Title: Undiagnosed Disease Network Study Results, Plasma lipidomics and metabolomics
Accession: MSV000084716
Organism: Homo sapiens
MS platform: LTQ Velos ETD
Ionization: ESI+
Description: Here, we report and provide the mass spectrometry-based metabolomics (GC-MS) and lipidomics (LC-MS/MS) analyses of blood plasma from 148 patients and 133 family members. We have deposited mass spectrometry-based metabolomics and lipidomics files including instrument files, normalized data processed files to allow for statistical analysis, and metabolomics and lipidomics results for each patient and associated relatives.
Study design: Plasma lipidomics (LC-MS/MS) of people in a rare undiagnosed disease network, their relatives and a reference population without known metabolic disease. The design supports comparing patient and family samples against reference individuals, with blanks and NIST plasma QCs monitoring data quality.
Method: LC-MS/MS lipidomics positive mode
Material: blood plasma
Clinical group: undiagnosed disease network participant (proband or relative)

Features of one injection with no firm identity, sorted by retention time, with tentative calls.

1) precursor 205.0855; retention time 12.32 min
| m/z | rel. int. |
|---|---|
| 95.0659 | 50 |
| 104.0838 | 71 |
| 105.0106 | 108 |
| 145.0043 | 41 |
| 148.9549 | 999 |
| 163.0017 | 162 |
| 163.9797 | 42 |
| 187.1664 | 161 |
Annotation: The ion is C12H13O3+. This scan alone may not settle the call. Much of the strong signal is not assigned to this ion.

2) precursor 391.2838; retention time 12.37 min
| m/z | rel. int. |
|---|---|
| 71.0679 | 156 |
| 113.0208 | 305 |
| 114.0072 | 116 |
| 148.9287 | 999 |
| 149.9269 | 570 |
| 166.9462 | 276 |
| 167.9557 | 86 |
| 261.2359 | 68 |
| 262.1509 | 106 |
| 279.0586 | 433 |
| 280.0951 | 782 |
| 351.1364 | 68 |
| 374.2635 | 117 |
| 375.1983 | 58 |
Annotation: Ion formula probably C24H39O4+. This scan alone may not settle the call. Much of the strong signal is not assigned to this ion.

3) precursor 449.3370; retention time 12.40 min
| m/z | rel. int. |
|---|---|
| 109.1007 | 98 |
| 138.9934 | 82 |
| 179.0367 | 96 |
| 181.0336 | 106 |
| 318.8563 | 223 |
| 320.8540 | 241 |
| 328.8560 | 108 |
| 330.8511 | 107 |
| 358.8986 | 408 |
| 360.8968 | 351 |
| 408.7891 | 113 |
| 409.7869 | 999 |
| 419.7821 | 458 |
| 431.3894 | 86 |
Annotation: Ion formula probably C26H45N2O4+. This scan alone may not settle the call. Much of the strong signal is not assigned to this ion.
